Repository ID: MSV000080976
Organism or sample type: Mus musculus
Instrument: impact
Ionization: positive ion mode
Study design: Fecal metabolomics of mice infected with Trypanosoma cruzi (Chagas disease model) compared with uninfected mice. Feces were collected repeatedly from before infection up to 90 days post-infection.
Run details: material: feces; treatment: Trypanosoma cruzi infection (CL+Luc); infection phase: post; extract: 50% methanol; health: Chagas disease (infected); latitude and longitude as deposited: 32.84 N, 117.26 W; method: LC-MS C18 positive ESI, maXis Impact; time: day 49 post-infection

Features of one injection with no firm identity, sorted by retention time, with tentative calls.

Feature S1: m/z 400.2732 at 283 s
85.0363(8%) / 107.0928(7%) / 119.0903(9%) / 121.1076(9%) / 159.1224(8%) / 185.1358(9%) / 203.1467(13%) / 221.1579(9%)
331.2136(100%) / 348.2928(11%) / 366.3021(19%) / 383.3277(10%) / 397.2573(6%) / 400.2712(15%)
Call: Best ion formula, uncertain: C21H38NO6+. Estimated probability 0.69.
Peak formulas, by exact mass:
400.2712 precursor
331.2136 C17H31O6+ loss of C4H7N

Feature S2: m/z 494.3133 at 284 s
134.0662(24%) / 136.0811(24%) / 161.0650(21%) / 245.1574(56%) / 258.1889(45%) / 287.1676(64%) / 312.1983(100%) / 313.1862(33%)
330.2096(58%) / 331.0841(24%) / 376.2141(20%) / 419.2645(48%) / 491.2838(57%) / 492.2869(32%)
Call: Best ion formula, uncertain: C27H44NO7+. The call may need more than this one scan.

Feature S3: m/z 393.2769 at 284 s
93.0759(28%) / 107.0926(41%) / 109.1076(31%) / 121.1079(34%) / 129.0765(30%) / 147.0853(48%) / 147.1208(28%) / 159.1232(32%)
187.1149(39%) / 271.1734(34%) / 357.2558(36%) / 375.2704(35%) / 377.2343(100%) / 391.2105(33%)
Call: Mass differences fit 2 H2O to 357.2558. Formula: undetermined. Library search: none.
